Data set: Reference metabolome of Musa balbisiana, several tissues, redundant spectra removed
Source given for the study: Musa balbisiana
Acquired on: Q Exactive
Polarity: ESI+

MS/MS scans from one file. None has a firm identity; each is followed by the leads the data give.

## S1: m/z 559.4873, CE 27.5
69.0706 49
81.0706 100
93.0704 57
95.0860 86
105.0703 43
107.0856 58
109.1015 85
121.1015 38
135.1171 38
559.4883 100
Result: Ranked ion formulas (unconfirmed): C40H63O+ (score 0.87, explains 92%). If right, neutral C40H62O, [M+H]+. Under C40H63O+: peaks explained: 135.1171 C10H15+, 121.1015 C9H13+, 109.1015 C8H13+, 107.0856 C8H11+, 105.0703 C8H9+, 95.0860 C7H11+, 93.0704 C7H9+, 81.0706 C6H9+, 69.0706 C5H9+.

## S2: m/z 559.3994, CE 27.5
67.0551 78 C5H7+
79.0549 73 C6H7+
81.0706 69 C6H9+
91.0548 54 C7H7+
93.0705 81 C7H9+
95.0862 45 C7H11+
105.0704 48 C8H9+
281.1750 48 C16H25O4+
335.2578 67 C21H35O3+
541.3897 100 C34H53O5+ loss of H2O
Result: Tentative composition C34H55O6+.

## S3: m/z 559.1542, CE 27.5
242.0725 5 C18H10O+•
243.0806 32 C18H11O+
259.0755 34 C18H11O2+
468.1514 6 C36H20O+•
484.1468 7 C36H20O2+•
485.1538 22 C36H21O2+ loss of C2H2O3
513.1486 8 C37H21O3+ loss of CH2O2
541.1439 4 C38H21O4+ loss of H2O
542.1510 5 C38H22O4+•
559.1542 100 C38H23O5+ (precursor)
Result: C38H23O5+; most likely C38H22O5 as [M+H]+. No structure assigned. Class: Prenol lipids.

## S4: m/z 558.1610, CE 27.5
97.0652 5 C6H9O+
137.0597 2
219.0805 3
231.0804 11 C17H11O+
233.1170 4 C14H17O3+
247.0756 10 C17H11O2+
275.0703 100 C18H11O3+
303.1584 2
329.1734 3
523.1240 14 C27H23O11+ loss of H2O + NH3
Result: C27H28NO12+; most likely C27H24O12 as [M+NH4]+. No structure assigned.
Candidates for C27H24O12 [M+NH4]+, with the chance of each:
O=C(O)CC(=O)OCC1OC(Oc2c(O)cc3c4c(ccc(-c5ccccc5)c24)C(=O)OC3)C(O)C(O)C1O: 0.38
CC1c2cc(OC=O)c(OC=O)cc2C(C)(C(C)C=C(CC(=O)O)C(=O)O)c2cc(C(=O)O)c(C(=O)O)cc21: 0.04
not listed: 0.58

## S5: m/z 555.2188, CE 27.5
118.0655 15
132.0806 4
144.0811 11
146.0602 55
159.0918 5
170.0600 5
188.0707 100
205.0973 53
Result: Ranked ion formulas (unconfirmed): C25H35N2O12+ (score 0.64, explains 95%). Under C25H35N2O12+: fragments: 205.0973 C11H13N2O2+, 188.0707 C11H10NO2+, 170.0600 C11H8NO+, 159.0918 C10H11N2+, 146.0602 C9H8NO+, 144.0811 C10H10N+, 132.0806 C9H10N+, 118.0655 C8H8N+.

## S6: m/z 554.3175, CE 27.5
81.0706 10 C6H9+
85.0291 24 C4H5O2+
95.0861 19 C7H11+
107.0860 24 C8H11+
121.1015 40 C9H13+
127.0394 10 C6H7O3+
177.1639 100 C13H21+
195.1747 19 C13H23O+
209.0809 12 C11H13O4+
213.1849 46 C13H25O2+
Result: [M+NH4]+ of C25H44O12; a weak lead is CC1=C(CCC(C)OC2OC(CO)C(O)C(O)C2O)C(C)(C)CC(OC2OC(CO)C(O)C(O)C2O)C1 or something close to it.

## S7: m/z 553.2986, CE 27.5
185.0420 3 C6H10NaO5+
201.0371 1 C6H10NaO6+
275.0736 2 C9H16NaO8+
331.0999 4 C12H20NaO9+
373.1487 1 C15H26NaO9+
391.2460 1 C21H36NaO5+
415.1943 1 C18H32NaO9+
455.2254 1 C21H36NaO9+ loss of C6H10O
483.2192 2
553.2985 100 C27H46NaO10+ (precursor)
Result: Tentatively the lipid MGMG 18:3;O (C27H46O10, [M+Na]+).

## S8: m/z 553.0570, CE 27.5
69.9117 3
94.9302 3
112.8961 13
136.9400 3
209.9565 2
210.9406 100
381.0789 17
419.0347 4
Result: Likely inorganic or metal-containing ion.
